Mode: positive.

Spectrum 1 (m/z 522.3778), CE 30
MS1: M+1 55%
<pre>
ion at 132.1018, 100 <C6H14NO2+>
ion at 86.0969, 47 <C5H12N+>
ion at 359.0276, 30
ion at 91.0578, 11
ion at 133.1051, 8
ion at 167.0552, 7 <C5H11O6+>
ion at 73.0474, 4
ion at 87.1002, 3
ion at 95.0859, 2
ion at 71.0862, 2
</pre>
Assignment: Tentative composition C30H52NO6+. Estimated probability 0.84. Elutes at 197 s.
Chance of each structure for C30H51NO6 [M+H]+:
- CCC(C)C(NC1CCC2(C)C(C1)CC(O)C1C2CC(O)C2(C)C(C(C)CCC(=O)O)CCC12)C(=O)O, p=0.10
- CC(C)CC(NC1CCC2(C)C(C1)CC(O)C1C2CC(O)C2(C)C(C(C)CCC(=O)O)CCC12)C(=O)O, p=0.04
- CC(C)CC(NC(=O)CCC(C)C1CCC2C3C(O)C(O)C4CC(O)CCC4(C)C3CCC12C)C(=O)O (in silico), p=0.03
- none of these, p=0.83

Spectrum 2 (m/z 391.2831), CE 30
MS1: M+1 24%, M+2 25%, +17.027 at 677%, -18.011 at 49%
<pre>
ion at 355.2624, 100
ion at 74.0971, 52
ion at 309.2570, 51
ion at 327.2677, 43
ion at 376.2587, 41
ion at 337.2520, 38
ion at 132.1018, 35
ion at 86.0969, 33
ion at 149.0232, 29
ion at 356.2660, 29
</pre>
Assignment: Precursor loses 2 H2O to 355.2624, 3 H2O to 337.2520, CH2O2 + H2O to 327.2677. Low-mass fragments fit 86.0969 C5H12N+, 74.0971 C4H12N+. Commonly read as 86.0969 (leucine or isoleucine immonium), though other structures fit. Elutes at 205 s.

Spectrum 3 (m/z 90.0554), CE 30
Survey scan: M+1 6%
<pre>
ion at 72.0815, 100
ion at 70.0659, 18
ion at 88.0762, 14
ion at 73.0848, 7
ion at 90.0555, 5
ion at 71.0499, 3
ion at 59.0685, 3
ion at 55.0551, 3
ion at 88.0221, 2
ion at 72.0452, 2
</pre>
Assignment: Ion formula C3H8NO2+; adduct and structure open. Much of the strong signal is not assigned to this ion. Elutes at 207 s.

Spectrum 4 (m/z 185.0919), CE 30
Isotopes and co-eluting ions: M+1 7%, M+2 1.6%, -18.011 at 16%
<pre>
ion at 185.0918, 100 <C8H13N2O3+ precursor>
ion at 183.0915, 58
ion at 70.0658, 54 <C4H8N+>
ion at 157.0970, 28 <C7H13N2O2+ (CO lost)>
ion at 86.0969, 14 <C5H12N+ (C3HNO3 lost)>
ion at 139.0865, 13 <C7H11N2O+ (CH2O2 lost)>
ion at 166.0497, 13
ion at 167.0813, 13 <C8H11N2O2+ (H2O lost)>
ion at 60.0452, 11 <C2H6NO+>
ion at 72.0815, 7 <C4H10N+>
</pre>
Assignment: C8H13N2O3+; most likely C8H12N2O3 as [M+H]+. No structure assigned. Estimated probability 0.81. Elutes at 200 s.
Chance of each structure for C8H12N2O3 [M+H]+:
- O=C1NC(CO)C(=O)N2CCCC12, p=0.32
- O=C1C(CO)NC(=O)N2CCCC12, p=0.07
- none of these, p=0.61

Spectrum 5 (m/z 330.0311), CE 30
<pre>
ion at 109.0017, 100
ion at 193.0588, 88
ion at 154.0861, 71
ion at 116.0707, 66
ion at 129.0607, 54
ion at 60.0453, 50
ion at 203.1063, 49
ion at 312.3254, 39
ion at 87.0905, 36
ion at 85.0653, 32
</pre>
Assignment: Low-mass fragments fit 116.0707 C5H10NO2+, 85.0653 C5H9O+, 60.0453 C2H6NO+. The spectrum may be mixed. Elutes at 207 s.

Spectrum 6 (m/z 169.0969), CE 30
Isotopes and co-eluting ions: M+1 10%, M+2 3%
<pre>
ion at 169.0969, 100 <C8H13N2O2+ precursor>
ion at 152.0704, 34 <C8H10NO2+ (NH3 lost)>
ion at 167.0926, 28
ion at 70.0658, 26 <C4H8N+ (C4H5NO2 lost)>
ion at 109.0650, 11 <C7H9O+ (CH4N2O lost)>
ion at 139.0976, 10
ion at 122.0713, 10
ion at 151.0865, 9 <C8H11N2O+ (H2O lost)>
ion at 123.0793, 9
ion at 167.1541, 7
</pre>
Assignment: C8H13N2O2+; most likely C8H12N2O2 as [M+H]+. No structure assigned. Estimated probability 0.82. Elutes at 202 s.
Chance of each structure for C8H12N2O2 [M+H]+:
- Cyclo(-Ala-Pro), CC1N=C(O)C2CCCN2C1=O, p=0.18
- N-prop-2-enoylpyrrolidine-2-carboxamide, C=CC(=O)NC(=O)C1CCCN1, p=0.17
- none of these, p=0.65

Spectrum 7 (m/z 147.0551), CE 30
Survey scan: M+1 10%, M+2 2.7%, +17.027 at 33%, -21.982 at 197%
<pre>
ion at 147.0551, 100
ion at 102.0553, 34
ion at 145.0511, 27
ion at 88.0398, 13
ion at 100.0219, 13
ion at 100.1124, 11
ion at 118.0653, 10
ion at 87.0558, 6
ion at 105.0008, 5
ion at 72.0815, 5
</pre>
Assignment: Low-mass fragments fit 72.0815 C4H10N+. Elutes at 200 s.

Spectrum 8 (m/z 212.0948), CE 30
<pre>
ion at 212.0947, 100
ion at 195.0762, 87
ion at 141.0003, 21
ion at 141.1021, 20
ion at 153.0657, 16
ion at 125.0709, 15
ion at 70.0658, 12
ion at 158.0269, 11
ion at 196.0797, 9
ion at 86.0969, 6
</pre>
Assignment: Tentative composition C7H18NO4S+. This spectrum alone may not be enough to confirm it. The spectrum may be mixed. Elutes at 199 s.

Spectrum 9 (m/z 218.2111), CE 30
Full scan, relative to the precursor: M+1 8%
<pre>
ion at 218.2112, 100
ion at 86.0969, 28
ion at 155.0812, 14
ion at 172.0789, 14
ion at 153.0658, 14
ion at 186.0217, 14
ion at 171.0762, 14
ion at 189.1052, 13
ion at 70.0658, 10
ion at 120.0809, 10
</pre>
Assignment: Ion formula C12H28NO2+; adduct and structure open. Elutes at 207 s.

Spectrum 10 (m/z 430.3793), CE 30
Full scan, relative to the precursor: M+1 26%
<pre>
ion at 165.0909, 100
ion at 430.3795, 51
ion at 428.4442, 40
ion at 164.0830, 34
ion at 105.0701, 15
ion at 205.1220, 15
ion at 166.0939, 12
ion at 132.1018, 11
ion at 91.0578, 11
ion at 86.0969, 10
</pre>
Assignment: Low-mass fragments fit 105.0701 C8H9+, 86.0969 C5H12N+. Elutes at 206 s.

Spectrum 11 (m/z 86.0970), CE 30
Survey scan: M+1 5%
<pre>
ion at 86.0969, 100 <C5H12N+ precursor>
ion at 69.0706, 37 <C5H9+ (NH3 lost)>
ion at 67.0174, 16
ion at 69.0343, 13
ion at 84.0813, 10
ion at 58.0660, 5 <C3H8N+ (C2H4 lost)>
ion at 57.0582, 5
ion at 68.0503, 5
ion at 56.0504, 4 <C3H6N+ (C2H6 lost)>
ion at 84.0449, 3
</pre>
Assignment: Tentative composition C5H12N+. Estimated probability 0.80. Elutes at 211 s.
Chance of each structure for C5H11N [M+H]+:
- Piperidine, C1CCNCC1, p=0.20
- N-methylbutan-1-imine, CCCC=NC, p=0.06
- Cyclopentylamine, NC1CCCC1, p=0.05
- none of these, p=0.69

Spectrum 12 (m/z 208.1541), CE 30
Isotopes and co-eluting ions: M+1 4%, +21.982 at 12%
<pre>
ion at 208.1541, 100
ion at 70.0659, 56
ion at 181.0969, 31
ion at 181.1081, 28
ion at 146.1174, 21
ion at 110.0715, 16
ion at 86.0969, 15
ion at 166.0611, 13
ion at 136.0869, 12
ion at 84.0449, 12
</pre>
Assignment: Tentative composition C9H22NO4+. Elutes at 200 s.

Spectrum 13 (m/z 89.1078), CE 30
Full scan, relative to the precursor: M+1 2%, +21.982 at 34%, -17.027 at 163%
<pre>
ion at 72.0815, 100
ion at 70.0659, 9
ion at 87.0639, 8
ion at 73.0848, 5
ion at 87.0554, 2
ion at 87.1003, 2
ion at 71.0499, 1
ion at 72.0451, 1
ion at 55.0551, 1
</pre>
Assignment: Ranked ion formulas (unconfirmed): C4H13N2+, score 0.72. Top candidate: [M+H]+ of C4H12N2. Precursor loses NH3 to 72.0815. Low-mass fragments fit 72.0815 C4H10N+. Elutes at 201 s.

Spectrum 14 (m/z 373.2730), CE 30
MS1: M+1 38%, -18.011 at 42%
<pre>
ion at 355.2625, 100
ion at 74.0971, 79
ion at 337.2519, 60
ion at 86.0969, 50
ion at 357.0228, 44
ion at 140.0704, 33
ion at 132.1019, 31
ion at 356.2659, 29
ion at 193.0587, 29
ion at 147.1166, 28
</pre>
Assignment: Precursor loses H2O to 355.2625, 2 H2O to 337.2519. Low-mass fragments fit 147.1166 C11H15+, 86.0969 C5H12N+, 74.0971 C4H12N+. Commonly read as 86.0969 (leucine or isoleucine immonium), though other structures fit. Elutes at 206 s.

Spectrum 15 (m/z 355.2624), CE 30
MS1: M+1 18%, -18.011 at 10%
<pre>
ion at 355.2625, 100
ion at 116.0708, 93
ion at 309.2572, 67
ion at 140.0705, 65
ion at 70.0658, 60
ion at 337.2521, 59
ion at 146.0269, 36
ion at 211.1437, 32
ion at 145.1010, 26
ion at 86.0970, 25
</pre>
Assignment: Precursor loses H2O to 337.2521, CH2O2 to 309.2572. Low-mass fragments fit 145.1010 C11H13+, 116.0708 C5H10NO2+, 86.0970 C5H12N+, 70.0658 C4H8N+. Commonly read as 86.0970 (leucine or isoleucine immonium), 70.0658 (proline immonium), though other structures fit. Elutes at 211 s.

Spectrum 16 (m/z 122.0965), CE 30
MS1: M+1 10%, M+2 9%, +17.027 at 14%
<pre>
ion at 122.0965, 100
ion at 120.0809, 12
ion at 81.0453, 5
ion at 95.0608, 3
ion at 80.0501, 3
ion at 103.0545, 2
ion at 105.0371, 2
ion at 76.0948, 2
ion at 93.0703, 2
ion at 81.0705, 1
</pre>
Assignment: C8H12N+; most likely C8H11N as [M+H]+. No structure assigned. Elutes at 208 s.

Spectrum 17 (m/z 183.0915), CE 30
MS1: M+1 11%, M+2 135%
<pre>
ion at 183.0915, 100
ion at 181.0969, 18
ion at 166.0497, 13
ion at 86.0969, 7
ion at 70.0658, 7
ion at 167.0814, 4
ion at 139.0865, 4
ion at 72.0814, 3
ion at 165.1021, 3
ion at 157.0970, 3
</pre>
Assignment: Tentative composition C12H11N2+. This spectrum alone may not be enough to confirm it. Elutes at 199 s.

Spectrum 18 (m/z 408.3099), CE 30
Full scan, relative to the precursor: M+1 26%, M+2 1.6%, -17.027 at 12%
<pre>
ion at 355.2623, 100 <C24H35O2+ (2 H2O + NH3 lost)>
ion at 337.2517, 50 <C24H33O+ (H9NO3 lost)>
ion at 356.2657, 30
ion at 373.2729, 23 <C24H37O3+ (H2O + NH3 lost)>
ion at 338.2551, 14
ion at 319.2413, 8 <C24H31+ (H11NO4 lost)>
ion at 374.2762, 7
ion at 213.1633, 4 <C16H21+>
ion at 285.2207, 3
ion at 121.1011, 3
</pre>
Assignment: Tentatively 7alpha-hydroxy-3-oxo-5beta-cholan-24-oate, CC(CCC(=O)O)C1CCC2C3C(O)CC4CC(=O)CCC4(C)C3CCC12C or a related isomer (C24H38O4, [M+NH4]+). Likely class: Steroids and steroid derivatives. Estimated probability 0.67. Elutes at 204 s.
Chance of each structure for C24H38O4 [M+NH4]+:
- 7alpha-hydroxy-3-oxo-5beta-cholan-24-oate, CC(CCC(=O)O)C1CCC2C3C(O)CC4CC(=O)CCC4(C)C3CCC12C, p=0.32
- 12alpha-hydroxy-3-oxo-5beta-cholan-24-oate, CC(CCC(=O)O)C1CCC2C3CCC4CC(=O)CCC4(C)C3CC(O)C12C, p=0.24
- 3beta-Hydroxy-11-oxo-5beta-cholan-24-oic Acid, CC(CCC(=O)O)C1CCC2C3CCC4CC(O)CCC4(C)C3C(=O)CC12C, p=0.06
- CC(CCC(=O)O)C1CCC2C3CC(=O)C4CC(O)CCC4(C)C3CCC12C, p=0.05
- none of these, p=0.33

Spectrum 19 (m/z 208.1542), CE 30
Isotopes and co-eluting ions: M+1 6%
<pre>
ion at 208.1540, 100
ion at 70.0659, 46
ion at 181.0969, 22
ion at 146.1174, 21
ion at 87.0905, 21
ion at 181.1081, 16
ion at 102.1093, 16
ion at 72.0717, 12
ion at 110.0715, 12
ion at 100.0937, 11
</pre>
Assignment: Tentative composition C9H22NO4+. Elutes at 211 s.

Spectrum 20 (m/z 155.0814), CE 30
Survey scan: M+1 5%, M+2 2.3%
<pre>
ion at 155.0813, 100 <C7H11N2O2+ precursor>
ion at 126.0914, 29
ion at 84.0813, 22 <C5H10N+ (C2HNO2 lost)>
ion at 58.0660, 12 <C3H8N+ (C4H3NO2 lost)>
ion at 127.1230, 10
ion at 70.0658, 9 <C4H8N+ (C3H3NO2 lost)>
ion at 137.0708, 9 <C7H9N2O+ (H2O lost)>
ion at 127.0866, 8 <C6H11N2O+ (CO lost)>
ion at 125.0710, 6 <C6H9N2O+ (CH2O lost)>
ion at 95.0608, 5 <C5H7N2+ (C2H4O2 lost)>
</pre>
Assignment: C7H11N2O2+; most likely C7H10N2O2 as [M+H]+. No structure assigned. Estimated probability 0.77. Elutes at 211 s.

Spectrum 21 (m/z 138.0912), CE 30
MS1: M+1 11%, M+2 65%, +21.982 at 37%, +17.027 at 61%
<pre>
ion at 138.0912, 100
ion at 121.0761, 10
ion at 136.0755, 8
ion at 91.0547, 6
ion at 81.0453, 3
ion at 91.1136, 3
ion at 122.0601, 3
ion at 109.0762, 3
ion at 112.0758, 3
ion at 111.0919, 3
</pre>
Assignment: C8H12NO+; most likely C8H11NO as [M+H]+. No structure assigned. Elutes at 201 s.

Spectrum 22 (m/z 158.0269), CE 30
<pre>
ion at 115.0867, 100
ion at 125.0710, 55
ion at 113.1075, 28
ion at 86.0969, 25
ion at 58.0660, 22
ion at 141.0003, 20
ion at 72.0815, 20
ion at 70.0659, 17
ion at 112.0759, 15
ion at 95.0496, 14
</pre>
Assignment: Tentative composition C6H8NO2S+. Much of the strong signal is not assigned to this ion. The spectrum may be mixed. Elutes at 201 s.

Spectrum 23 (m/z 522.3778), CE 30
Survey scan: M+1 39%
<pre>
ion at 132.1018, 100 <C6H14NO2+>
ion at 86.0969, 46 <C5H12N+>
ion at 359.0277, 8
ion at 133.1051, 7
ion at 91.0578, 3
ion at 87.1003, 2
ion at 167.0552, 2
</pre>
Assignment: Tentative composition C30H52NO6+. Estimated probability 0.84. Elutes at 208 s.
Chance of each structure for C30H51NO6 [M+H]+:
- CCC(C)C(NC1CCC2(C)C(C1)CC(O)C1C2CC(O)C2(C)C(C(C)CCC(=O)O)CCC12)C(=O)O, p=0.10
- CC(C)CC(NC1CCC2(C)C(C1)CC(O)C1C2CC(O)C2(C)C(C(C)CCC(=O)O)CCC12)C(=O)O, p=0.04
- CC(C)CC(NC(=O)CCC(C)C1CCC2C3C(O)C(O)C4CC(O)CCC4(C)C3CCC12C)C(=O)O (in silico), p=0.03
- none of these, p=0.83

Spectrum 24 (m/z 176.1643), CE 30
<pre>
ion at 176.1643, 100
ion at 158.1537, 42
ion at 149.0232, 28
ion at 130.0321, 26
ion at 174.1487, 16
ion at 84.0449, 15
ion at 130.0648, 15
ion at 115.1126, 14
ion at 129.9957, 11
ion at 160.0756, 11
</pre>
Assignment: C9H22NO2+; most likely C9H21NO2 as [M+H]+. No structure assigned. The spectrum may be mixed. Elutes at 210 s.

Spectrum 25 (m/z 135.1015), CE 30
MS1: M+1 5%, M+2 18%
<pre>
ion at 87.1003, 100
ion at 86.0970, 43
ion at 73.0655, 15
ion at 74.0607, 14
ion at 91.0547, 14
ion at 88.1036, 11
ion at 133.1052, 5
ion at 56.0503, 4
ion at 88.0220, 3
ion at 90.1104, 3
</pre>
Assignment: Low-mass fragments fit 86.0970 C5H12N+, 74.0607 C3H8NO+, 73.0655 C4H9O+. Commonly read as 86.0970 (leucine or isoleucine immonium), though other structures fit. Elutes at 201 s.

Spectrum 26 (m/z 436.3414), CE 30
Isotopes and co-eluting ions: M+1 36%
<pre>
ion at 132.1019, 100 <C6H14NO2+>
ion at 86.0969, 63 <C5H12N+>
ion at 74.0971, 22 <C4H12N+>
ion at 104.0709, 17 <C4H10NO2+>
ion at 70.0658, 14 <C4H8N+>
ion at 145.0608, 13
ion at 133.1052, 13
ion at 116.0706, 10 <C5H10NO2+>
ion at 87.1003, 10
ion at 72.0815, 6 <C4H10N+>
</pre>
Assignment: Tentative composition C26H46NO4+. Estimated probability 0.79. Elutes at 197 s.

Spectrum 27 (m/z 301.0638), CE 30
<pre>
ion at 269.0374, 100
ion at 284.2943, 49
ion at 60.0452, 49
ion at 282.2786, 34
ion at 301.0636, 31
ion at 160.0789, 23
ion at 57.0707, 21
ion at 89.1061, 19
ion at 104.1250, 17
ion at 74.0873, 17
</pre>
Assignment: Precursor loses CH4O to 269.0374. Low-mass fragments fit 60.0452 C2H6NO+, 57.0707 C4H9+. The spectrum may be mixed. Elutes at 207 s.

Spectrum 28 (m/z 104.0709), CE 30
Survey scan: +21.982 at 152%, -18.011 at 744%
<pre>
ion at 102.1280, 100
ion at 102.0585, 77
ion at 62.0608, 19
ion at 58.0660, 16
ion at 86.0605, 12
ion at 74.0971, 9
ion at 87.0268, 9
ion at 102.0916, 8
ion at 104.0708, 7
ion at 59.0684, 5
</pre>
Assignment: C4H10NO2+; most likely C4H9NO2 as [M+H]+. No structure assigned. Much of the strong signal is not assigned to this ion. Elutes at 196 s.

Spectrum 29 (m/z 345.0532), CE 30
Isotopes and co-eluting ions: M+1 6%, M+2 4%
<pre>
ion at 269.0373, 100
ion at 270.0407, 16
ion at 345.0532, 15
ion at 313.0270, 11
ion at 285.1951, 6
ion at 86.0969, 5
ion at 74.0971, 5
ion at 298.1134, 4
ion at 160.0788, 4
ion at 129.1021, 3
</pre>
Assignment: Precursor loses CH4O to 313.0270. Low-mass fragments fit 86.0969 C5H12N+, 74.0971 C4H12N+. Elutes at 205 s.

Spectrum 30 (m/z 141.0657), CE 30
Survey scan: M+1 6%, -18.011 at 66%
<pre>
ion at 123.0553, 100 <C6H7N2O+ (H2O lost)>
ion at 141.0656, 31 <C6H9N2O2+ precursor>
ion at 81.0453, 16 <C4H5N2+ (C2H4O2 lost)>
ion at 124.0586, 8
ion at 95.0608, 7 <C5H7N2+ (CH2O2 lost)>
ion at 139.1228, 6
ion at 112.0759, 6
ion at 122.0601, 4
ion at 122.0714, 3
ion at 139.0865, 3
</pre>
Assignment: Tentatively imidazole propionate, O=C(O)CCc1c[nH]cn1 (C6H8N2O2, [M+H]+). Likely class: Azoles. Estimated probability 0.52. Elutes at 204 s.
Chance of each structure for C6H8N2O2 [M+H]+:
- imidazole propionate, O=C(O)CCc1c[nH]cn1, p=0.52
- 2-(1,2-dihydropyrazin-2-yl)acetic acid, O=C(O)CC1C=NC=CN1, p=0.05
- none of these, p=0.43

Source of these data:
Organism or sample type: Mus musculus gut microbiota
MS platform: Thermo Q Exactive Orbitrap
Material: culture medium of fecal microbiota
Treatment: 13C-cellulose
Time: 24 h
Dose: 4 g/L
Method: HILIC positive mode
Run details: matrix: Media
Study: Analysis of metabolites in gut microbioal culture media and microbial cells
